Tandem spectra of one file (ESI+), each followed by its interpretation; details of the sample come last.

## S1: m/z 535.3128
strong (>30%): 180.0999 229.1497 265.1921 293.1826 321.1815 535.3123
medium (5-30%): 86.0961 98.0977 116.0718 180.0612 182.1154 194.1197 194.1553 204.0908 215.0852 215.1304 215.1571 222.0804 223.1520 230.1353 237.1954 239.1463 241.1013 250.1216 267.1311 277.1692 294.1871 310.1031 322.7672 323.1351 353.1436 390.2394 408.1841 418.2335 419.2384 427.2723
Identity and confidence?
Low-mass fragments fit 116.0718 C5H10NO2+, 98.0977 C6H12N+, 86.0961 C5H12N+. Elutes at 248 s.

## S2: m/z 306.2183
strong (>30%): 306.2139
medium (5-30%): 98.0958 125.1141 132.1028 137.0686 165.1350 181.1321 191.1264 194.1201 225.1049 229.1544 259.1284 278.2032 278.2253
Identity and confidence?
Neutral losses: CO to 278.2253. Low-mass fragments fit 98.0958 C6H12N+. Elutes at 249 s.

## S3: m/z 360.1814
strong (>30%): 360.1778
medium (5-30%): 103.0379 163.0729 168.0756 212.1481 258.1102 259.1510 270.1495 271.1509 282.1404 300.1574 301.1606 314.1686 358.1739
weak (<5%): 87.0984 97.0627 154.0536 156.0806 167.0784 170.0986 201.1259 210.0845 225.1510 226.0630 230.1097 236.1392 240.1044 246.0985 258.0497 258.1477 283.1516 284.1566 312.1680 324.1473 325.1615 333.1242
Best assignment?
Best ion formula, uncertain: C20H26NO5+. A better scan would help confirm this. Elutes at 252 s.

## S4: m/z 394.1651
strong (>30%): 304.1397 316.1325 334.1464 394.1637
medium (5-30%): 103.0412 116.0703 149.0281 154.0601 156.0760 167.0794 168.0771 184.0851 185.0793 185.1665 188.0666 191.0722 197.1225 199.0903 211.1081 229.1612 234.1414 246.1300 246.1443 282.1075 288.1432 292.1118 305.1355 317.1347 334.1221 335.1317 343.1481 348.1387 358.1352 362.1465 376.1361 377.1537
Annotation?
Neutral losses: C2H4O2 to 334.1464. Low-mass fragments fit 116.0703 C5H10NO2+. Elutes at 253 s.

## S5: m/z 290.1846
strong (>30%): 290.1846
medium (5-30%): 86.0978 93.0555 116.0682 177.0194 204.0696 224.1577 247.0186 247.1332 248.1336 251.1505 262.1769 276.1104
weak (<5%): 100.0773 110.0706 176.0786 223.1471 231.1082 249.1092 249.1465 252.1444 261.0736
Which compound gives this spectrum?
Low-mass fragments fit 100.0773 C5H10NO+, 86.0978 C5H12N+. Elutes at 253 s.

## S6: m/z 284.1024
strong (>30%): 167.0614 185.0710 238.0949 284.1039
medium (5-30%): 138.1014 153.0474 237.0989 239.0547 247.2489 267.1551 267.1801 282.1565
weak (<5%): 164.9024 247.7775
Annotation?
Best ion formula, uncertain: C15H14N3O3+. Elutes at 257 s.
Fragment ions: 284.1039 precursor; 238.0949 C14H12N3O+ loss of CH2O2; 185.0710 C11H9N2O+ loss of C4H5NO2; 167.0614 C11H7N2+
Possible structures for C15H13N3O3 [M+H]+ (probability): 2-(9H-pyrido[3,4-b]indole-3-carbonylamino)propanoic acid, CC(NC(=O)c1cc2c(cn1)[nH]c1ccccc12)C(=O)O, p=44%; not listed, p=56%

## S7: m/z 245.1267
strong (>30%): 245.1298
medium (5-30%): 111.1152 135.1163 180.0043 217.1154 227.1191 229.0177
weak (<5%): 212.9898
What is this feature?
Best ion formula, uncertain: C14H17N2O2+. A better scan would help confirm this. Elutes at 260 s.

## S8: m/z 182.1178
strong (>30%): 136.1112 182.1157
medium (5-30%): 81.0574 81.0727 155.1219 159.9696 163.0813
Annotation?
Likely formula C10H15NO2 ([M+H]+, ion C10H16NO2+). Elutes at 260 s.

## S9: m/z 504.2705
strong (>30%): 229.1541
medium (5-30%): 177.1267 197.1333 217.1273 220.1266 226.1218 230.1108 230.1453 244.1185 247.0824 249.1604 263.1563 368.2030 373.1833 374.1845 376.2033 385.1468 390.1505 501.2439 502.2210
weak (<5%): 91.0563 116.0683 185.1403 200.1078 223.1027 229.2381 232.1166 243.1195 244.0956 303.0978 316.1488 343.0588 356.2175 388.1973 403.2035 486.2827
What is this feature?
Best ion formula, uncertain: C26H38N3O7+. A better scan would help confirm this. Elutes at 261 s.
Fragment ions: 403.2035 C25H27N2O3+; 390.1505 C20H24NO7+; 368.2030 C19H30NO6+; 316.1488 C13H22N3O6+; 303.0978 C15H15N2O5+; 263.1563 C18H19N2+; 249.1604 C14H21N2O2+; 247.0824 C10H15O7+; 244.1185 C11H18NO5+; 244.0956 C14H14NO3+; 232.1166 C10H18NO5+; 230.1108 C9H16N3O4+; 229.1541 C11H21N2O3+; 226.1218 C15H16NO+; 220.1266 C8H18N3O4+; 200.1078 C13H14NO+; 197.1333 C15H17+; 177.1267 C12H17O+
Possible structures for C26H37N3O7 [M+H]+ (probability): CCC(C)C(NC(=O)C1CCCN1C(=O)C(NC(=O)c1ccccc1OC(C)=O)C(C)CC)C(=O)O, p=12%; not listed, p=88%

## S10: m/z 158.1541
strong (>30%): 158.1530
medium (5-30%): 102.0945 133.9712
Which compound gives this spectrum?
The ion is C9H20NO+. A better scan would help confirm this. Elutes at 262 s.

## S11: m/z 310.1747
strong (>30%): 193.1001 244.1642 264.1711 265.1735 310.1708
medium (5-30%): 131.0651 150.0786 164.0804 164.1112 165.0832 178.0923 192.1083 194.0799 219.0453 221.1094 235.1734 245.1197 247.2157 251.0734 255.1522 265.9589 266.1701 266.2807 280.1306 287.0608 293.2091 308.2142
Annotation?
Ranked ion formulas (unconfirmed): C15H24N3O4+ 0.08. Neutral losses: CH2O2 to 264.1711. Elutes at 262 s.

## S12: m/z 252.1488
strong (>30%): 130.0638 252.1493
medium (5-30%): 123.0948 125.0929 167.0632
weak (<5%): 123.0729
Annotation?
Likely formula C16H17N3 ([M+H]+, ion C16H18N3+). Class: Indoles and derivatives. Elutes at 263 s.
Fragment ions: 252.1493 precursor; 130.0638 C9H8N+

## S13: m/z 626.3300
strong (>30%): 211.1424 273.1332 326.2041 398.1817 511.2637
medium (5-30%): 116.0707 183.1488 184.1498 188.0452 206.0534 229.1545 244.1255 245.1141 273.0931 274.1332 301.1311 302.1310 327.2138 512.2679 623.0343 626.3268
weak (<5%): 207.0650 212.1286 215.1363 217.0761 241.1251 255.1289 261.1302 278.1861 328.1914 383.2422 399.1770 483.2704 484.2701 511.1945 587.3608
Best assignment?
Likely formula C31H43N7O7 ([M+H]+, ion C31H44N7O7+). Elutes at 264 s.
Fragment ions: 626.3268 precursor; 511.1945 C24H27N6O7+; 244.1255 C5H18N5O6+; 229.1545 C11H21N2O3+; 188.0452 C9H6N3O2+; 183.1488 C10H19N2O+; 116.0707 C5H10NO2+

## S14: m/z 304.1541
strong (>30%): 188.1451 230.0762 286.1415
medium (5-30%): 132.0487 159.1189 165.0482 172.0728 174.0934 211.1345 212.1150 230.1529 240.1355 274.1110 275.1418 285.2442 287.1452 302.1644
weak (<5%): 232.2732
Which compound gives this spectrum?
Neutral losses: H2O to 286.1415, C2H2O3 to 230.1529. Elutes at 265 s.

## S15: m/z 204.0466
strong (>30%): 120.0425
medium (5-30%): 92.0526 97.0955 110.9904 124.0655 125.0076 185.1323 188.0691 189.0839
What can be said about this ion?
Ranked ion formulas (unconfirmed): C8H11FNO2S+ 0.70; C11H10NOS+ 0.29. If right, neutral C8H10FNO2S, [M+H]+. Under C8H11FNO2S+: fragments: 125.0076 C3H6FO2S+, 120.0425 C7H6NO+. Elutes at 269 s.

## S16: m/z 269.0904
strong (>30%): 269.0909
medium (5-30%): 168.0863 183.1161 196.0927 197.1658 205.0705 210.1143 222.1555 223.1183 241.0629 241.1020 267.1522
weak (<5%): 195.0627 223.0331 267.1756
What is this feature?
Best ion formula, uncertain: C15H13N2O3+. A better scan would help confirm this. Elutes at 271 s.

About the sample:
Sample origin: Staphylococcus pettenkoferi
Mass spectrometer: maXis
Study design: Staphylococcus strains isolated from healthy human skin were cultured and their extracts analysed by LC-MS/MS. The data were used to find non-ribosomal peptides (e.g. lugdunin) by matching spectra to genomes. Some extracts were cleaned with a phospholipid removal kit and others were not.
Material: bacterial culture supernatant extract
Setting: healthy human skin isolate
Medium: Tryptic Soy Broth
Extract: methanol
Data set: Staphylococcus healthy skin isolates
